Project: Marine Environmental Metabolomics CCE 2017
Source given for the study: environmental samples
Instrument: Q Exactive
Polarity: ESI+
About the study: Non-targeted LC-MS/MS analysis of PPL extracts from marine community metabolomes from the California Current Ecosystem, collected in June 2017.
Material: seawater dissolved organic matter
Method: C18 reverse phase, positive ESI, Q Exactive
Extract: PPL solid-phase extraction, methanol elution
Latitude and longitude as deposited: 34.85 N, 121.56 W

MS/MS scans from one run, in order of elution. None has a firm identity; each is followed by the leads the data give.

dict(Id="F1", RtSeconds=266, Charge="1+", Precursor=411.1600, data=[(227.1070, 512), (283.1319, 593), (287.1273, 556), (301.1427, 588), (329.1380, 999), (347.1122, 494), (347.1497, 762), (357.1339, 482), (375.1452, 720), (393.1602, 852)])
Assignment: Reads as calcium adduct ion (CaC15H33NO7S+).

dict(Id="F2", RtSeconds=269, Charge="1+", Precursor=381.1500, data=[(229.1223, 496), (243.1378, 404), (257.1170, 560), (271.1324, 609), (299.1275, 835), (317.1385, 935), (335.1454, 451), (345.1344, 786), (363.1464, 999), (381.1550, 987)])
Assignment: Reads as calcium adduct ion (CaC14H31NO6S+).

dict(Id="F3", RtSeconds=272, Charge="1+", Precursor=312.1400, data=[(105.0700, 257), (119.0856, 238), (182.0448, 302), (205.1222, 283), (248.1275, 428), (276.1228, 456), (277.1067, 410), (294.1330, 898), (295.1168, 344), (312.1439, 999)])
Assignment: Low-mass fragments fit 119.0856 C9H11+, 105.0700 C8H9+.

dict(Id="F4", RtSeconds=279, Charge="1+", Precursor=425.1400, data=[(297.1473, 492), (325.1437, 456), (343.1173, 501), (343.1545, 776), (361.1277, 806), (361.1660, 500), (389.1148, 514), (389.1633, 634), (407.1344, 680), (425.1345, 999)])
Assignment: Reads as calcium adduct ion (CaC15H31NO8S+).

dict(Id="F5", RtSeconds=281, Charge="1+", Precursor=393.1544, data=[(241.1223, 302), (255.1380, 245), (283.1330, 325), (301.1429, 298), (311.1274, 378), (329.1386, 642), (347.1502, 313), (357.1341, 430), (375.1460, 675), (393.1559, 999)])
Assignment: Composition C20H25O8+; not identified further.
Peak formulas, by exact mass: m/z 393.1559 C20H25O8+ precursor | m/z 357.1341 C20H21O6+ (loss of 2 H2O) | m/z 347.1502 C19H23O6+ (loss of CH2O2) | m/z 329.1386 C19H21O5+ (loss of CH2O2 + H2O) | m/z 311.1274 C19H19O4+ (loss of CH6O4) | m/z 301.1429 C18H21O4+ (loss of C2H4O4) | m/z 283.1330 C18H19O3+ (loss of C2H6O5) | m/z 255.1380 C17H19O2+ (loss of C3H6O6) | m/z 241.1223 C16H17O2+ (loss of C4H8O6)

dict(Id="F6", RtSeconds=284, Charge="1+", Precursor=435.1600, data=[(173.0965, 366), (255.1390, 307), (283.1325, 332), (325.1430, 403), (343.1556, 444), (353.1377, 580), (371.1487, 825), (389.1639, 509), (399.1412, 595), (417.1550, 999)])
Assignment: Not annotated.

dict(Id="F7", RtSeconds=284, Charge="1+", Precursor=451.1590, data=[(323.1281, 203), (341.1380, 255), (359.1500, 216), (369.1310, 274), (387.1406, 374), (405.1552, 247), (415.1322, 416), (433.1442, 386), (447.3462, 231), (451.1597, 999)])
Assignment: Ion formula probably C22H27O10+. This scan alone may not settle the call.
Peak formulas, by exact mass: m/z 451.1597 C22H27O10+ precursor | m/z 405.1552 C21H25O8+ (loss of CH2O2) | m/z 359.1500 C20H23O6+ (loss of C2H4O4) | m/z 341.1380 C20H21O5+ (loss of C2H6O5) | m/z 323.1281 C20H19O4+ (loss of C2H8O6)

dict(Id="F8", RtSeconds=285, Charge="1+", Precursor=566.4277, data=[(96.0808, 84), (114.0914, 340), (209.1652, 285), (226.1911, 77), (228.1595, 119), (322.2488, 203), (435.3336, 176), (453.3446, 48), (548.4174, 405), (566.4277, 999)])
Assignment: [M+H]+ of C30H55N5O5; best candidate, uncertain: O=C1CCCCCNC(=O)CCCCCNC(=O)CCCCCNC(=O)CCCCCNC(=O)CCCCCN1.
Peak formulas, by exact mass: m/z 566.4277 C30H56N5O5+ precursor | m/z 548.4174 C30H54N5O4+ (loss of H2O) | m/z 453.3446 C24H45N4O4+ (loss of C6H11NO) | m/z 435.3336 C24H43N4O3+ (loss of C6H13NO2) | m/z 322.2488 C18H32N3O2+ | m/z 228.1595 C12H22NO3+ | m/z 226.1911 C12H24N3O+ | m/z 209.1652 C12H21N2O+ | m/z 114.0914 C6H12NO+ | m/z 96.0808 C6H10N+
Possible structures for C30H55N5O5 [M+H]+ (probability): 0.58 O=C1CCCCCNC(=O)CCCCCNC(=O)CCCCCNC(=O)CCCCCNC(=O)CCCCCN1 | 0.42 none of these

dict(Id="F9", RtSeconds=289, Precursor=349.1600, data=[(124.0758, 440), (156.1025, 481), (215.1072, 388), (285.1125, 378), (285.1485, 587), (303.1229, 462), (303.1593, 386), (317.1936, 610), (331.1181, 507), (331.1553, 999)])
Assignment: Low-mass fragments fit 156.1025 C8H14NO2+, 124.0758 C7H10NO+.

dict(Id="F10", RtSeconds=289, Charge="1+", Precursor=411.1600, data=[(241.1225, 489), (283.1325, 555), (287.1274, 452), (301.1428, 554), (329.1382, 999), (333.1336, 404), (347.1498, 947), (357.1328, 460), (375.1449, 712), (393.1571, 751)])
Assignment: Reads as metal adduct ion.

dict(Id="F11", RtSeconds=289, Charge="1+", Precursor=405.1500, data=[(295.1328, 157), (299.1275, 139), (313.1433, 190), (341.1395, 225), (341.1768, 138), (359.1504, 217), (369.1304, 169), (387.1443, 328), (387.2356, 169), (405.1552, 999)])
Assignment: No annotation.

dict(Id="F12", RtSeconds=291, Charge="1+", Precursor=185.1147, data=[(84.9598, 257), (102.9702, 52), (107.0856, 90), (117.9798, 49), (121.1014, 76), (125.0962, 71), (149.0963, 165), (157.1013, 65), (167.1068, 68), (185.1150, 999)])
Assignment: Unknown.

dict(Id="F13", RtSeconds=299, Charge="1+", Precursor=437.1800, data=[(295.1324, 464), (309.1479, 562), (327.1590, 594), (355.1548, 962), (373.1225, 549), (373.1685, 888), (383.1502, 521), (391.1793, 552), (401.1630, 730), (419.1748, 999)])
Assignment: C22H29O9+; most likely C22H28O9 as [M+H]+. No structure assigned.
Peak formulas, by exact mass: m/z 383.1502 C22H23O6+ (loss of 3 H2O) | m/z 355.1548 C21H23O5+ (loss of CH6O4) | m/z 327.1590 C20H23O4+ (loss of C2H6O5) | m/z 309.1479 C20H21O3+ (loss of C2H8O6) | m/z 295.1324 C19H19O3+ (loss of C3H10O6)

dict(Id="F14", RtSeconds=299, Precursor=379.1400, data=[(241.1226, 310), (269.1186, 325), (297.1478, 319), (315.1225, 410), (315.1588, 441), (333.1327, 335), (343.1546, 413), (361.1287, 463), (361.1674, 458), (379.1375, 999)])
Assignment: Ion formula probably C19H23O8+.
Peak formulas, by exact mass: m/z 379.1375 C19H23O8+ precursor | m/z 361.1287 C19H21O7+ (loss of H2O) | m/z 333.1327 C18H21O6+ (loss of CH2O2) | m/z 315.1225 C18H19O5+ (loss of CH2O2 + H2O) | m/z 241.1226 C16H17O2+ (loss of C3H6O6)

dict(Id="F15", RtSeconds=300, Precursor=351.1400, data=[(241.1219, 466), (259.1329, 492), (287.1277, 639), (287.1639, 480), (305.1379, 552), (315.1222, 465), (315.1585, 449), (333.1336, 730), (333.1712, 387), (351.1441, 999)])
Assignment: Reads as calcium adduct ion (CaC18H28O2Cl+).

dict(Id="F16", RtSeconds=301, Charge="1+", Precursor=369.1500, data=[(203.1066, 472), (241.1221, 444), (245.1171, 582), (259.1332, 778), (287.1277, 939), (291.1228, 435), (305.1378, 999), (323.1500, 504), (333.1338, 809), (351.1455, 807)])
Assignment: Unassigned.

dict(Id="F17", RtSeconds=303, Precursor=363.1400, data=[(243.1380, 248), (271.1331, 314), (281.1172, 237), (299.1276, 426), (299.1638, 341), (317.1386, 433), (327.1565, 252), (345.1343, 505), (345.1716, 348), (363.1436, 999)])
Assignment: Unknown.

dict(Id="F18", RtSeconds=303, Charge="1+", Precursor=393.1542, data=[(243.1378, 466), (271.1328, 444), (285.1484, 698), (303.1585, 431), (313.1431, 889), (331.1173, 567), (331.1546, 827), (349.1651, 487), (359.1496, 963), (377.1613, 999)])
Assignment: Ion formula probably C20H25O8+.
Peak formulas, by exact mass: m/z 349.1651 C19H25O6+ (loss of CO2) | m/z 331.1546 C19H23O5+ (loss of CH2O3) | m/z 331.1173 C18H19O6+ (loss of C2H6O2) | m/z 313.1431 C19H21O4+ (loss of CH4O4) | m/z 303.1585 C18H23O4+ (loss of C2H2O4) | m/z 285.1484 C18H21O3+ (loss of C2H4O5) | m/z 271.1328 C17H19O3+ (loss of C3H6O5) | m/z 243.1378 C16H19O2+ (loss of C4H6O6)

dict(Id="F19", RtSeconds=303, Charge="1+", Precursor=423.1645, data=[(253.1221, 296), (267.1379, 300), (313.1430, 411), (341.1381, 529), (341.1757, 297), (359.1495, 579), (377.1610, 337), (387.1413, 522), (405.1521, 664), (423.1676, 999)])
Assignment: C21H27O9+; most likely C21H26O9 as [M+H]+. No structure assigned.
Peak formulas, by exact mass: m/z 423.1676 C21H27O9+ precursor | m/z 377.1610 C20H25O7+ (loss of CH2O2) | m/z 359.1495 C20H23O6+ (loss of CH2O2 + H2O) | m/z 341.1381 C20H21O5+ (loss of CH6O4) | m/z 313.1430 C19H21O4+ (loss of C2H6O5) | m/z 267.1379 C18H19O2+ (loss of C3H8O7) | m/z 253.1221 C17H17O2+ (loss of C4H10O7)

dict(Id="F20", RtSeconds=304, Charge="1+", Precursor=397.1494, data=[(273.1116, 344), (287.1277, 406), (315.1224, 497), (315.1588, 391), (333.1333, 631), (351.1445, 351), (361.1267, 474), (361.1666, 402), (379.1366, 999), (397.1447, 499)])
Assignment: C19H25O9+; most likely C19H24O9 as [M+H]+. No structure assigned.
Peak formulas, by exact mass: m/z 351.1445 C18H23O7+ (loss of CH2O2) | m/z 333.1333 C18H21O6+ (loss of CH2O2 + H2O) | m/z 315.1224 C18H19O5+ (loss of CH6O4) | m/z 287.1277 C17H19O4+ (loss of C2H6O5) | m/z 273.1116 C16H17O4+ (loss of C3H8O5)

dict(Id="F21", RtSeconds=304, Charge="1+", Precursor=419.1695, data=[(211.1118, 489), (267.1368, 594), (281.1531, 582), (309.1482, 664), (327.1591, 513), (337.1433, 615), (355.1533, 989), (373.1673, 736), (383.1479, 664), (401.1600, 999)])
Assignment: Losses from the precursor: H2O to 401.1600, 2 H2O to 383.1479, CH2O2 + H2O to 355.1533.

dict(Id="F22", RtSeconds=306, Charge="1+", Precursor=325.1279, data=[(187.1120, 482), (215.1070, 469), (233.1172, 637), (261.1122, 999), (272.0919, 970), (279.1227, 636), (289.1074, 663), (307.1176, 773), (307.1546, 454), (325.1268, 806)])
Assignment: Ion formula probably C16H21O7+.
Peak formulas, by exact mass: m/z 325.1268 C16H21O7+ precursor | m/z 307.1176 C16H19O6+ (loss of H2O) | m/z 289.1074 C16H17O5+ (loss of 2 H2O) | m/z 279.1227 C15H19O5+ (loss of CH2O2) | m/z 261.1122 C15H17O4+ (loss of CH2O2 + H2O) | m/z 233.1172 C14H17O3+ (loss of C2H4O4) | m/z 215.1070 C14H15O2+ (loss of C2H6O5) | m/z 187.1120 C13H15O+ (loss of C3H6O6)

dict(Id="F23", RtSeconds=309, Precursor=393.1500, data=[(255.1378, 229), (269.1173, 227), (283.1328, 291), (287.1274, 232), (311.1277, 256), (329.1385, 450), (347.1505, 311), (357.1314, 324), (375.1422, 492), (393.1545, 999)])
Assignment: Reads as calcium adduct ion (CaC15H31NO6S+).

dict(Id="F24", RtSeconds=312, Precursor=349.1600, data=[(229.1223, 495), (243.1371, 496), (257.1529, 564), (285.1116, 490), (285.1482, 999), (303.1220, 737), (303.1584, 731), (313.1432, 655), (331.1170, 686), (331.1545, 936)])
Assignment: Unassigned.

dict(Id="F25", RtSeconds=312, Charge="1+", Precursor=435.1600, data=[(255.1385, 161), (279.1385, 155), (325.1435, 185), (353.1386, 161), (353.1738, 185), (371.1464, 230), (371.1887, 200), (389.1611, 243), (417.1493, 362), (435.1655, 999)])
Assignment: Reads as metal adduct ion.

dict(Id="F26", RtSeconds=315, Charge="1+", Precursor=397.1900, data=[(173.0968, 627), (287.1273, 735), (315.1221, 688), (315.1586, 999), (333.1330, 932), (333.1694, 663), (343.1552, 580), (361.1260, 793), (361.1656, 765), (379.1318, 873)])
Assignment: Reads as calcium adduct ion (CaC16H36NO5Cl+).

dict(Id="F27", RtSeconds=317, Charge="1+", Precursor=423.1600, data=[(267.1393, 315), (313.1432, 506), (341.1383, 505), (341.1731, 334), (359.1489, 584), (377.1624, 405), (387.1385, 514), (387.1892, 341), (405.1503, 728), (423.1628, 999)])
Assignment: Reads as calcium adduct ion (CaC16H33NO7S+). This scan alone may not settle the call.

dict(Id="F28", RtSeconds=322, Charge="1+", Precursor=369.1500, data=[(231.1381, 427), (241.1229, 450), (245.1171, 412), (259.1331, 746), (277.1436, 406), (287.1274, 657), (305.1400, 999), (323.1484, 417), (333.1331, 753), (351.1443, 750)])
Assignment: No confident match or formula.

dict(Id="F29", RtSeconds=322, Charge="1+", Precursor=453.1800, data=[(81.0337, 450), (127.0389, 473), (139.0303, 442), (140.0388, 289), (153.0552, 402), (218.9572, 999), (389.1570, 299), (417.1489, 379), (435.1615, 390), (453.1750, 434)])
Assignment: Reads as calcium adduct ion (CaC18H36NO7Cl+).

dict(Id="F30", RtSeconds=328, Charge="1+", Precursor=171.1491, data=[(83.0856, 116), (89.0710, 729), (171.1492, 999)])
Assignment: C9H19N2O+; most likely C9H18N2O as [M+H]+. No structure assigned.
Peak formulas, by exact mass: m/z 171.1492 C9H19N2O+ precursor | m/z 89.0710 C3H9N2O+ (loss of C6H10) | m/z 83.0856 C6H11+ (loss of C3H8N2O)
Possible structures for C9H18N2O [M+H]+ (probability): 0.08 2-amino-N-cyclohexylpropanamide, CC(N)C(=O)NC1CCCCC1 | 0.04 2-(methylamino)-N-(1-methylcyclopentyl)acetamide, CNCC(=O)NC1(C)CCCC1 | 0.04 1-Cyclohexyl-3-ethylurea, CCNC(=O)NC1CCCCC1 | 0.84 none of these

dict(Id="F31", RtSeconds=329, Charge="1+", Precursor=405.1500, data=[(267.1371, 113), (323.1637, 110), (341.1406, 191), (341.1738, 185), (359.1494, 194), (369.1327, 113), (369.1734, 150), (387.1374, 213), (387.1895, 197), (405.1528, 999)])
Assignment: Reads as metal adduct ion.

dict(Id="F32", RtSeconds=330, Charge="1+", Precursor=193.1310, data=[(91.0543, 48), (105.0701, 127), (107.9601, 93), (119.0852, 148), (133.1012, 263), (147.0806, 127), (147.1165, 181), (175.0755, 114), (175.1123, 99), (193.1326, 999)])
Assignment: Ion formula probably C9H18N2NaO+. Another ion of the same compound would help confirm this.

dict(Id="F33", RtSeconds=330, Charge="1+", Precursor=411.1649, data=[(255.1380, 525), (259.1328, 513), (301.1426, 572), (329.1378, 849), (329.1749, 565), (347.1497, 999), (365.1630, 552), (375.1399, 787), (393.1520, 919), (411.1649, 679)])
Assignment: [M+H]+ of C20H26O9; a weak lead is Bruceine D, CC1=CC(=O)C(O)C2(C)C1CC1OC(=O)C(O)C3(O)C4(C)OCC13C2C(O)C4O or something close to it.
Peak formulas, by exact mass: m/z 411.1649 C20H27O9+ precursor | m/z 347.1497 C19H23O6+ (loss of CH2O2 + H2O) | m/z 329.1378 C19H21O5+ (loss of CH6O4) | m/z 301.1426 C18H21O4+ (loss of C2H6O5) | m/z 259.1328 C16H19O3+ (loss of C4H8O6) | m/z 255.1380 C17H19O2+ (loss of C3H8O7)
Possible structures for C20H26O9 [M+H]+ (probability): 0.28 Bruceine D, CC1=CC(=O)C(O)C2(C)C1CC1OC(=O)C(O)C3(O)C4(C)OCC13C2C(O)C4O | 0.03 13,21-dihydroeurycomanone, CC1=CC(=O)C(O)C2(C)C1CC1OC(=O)C(O)C3(O)C(C)C(O)C4(O)OCC13C42 | 0.69 none of these

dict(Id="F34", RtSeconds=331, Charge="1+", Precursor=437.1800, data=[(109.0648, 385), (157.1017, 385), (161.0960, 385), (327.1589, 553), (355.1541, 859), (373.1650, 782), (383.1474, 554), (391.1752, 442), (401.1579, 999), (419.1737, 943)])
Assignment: C22H29O9+; most likely C22H28O9 as [M+H]+. No structure assigned.
Peak formulas, by exact mass: m/z 391.1752 C21H27O7+ (loss of CH2O2) | m/z 373.1650 C21H25O6+ (loss of CH2O2 + H2O) | m/z 355.1541 C21H23O5+ (loss of CH6O4) | m/z 327.1589 C20H23O4+ (loss of C2H6O5) | m/z 161.0960 C11H13O+ | m/z 109.0648 C7H9O+
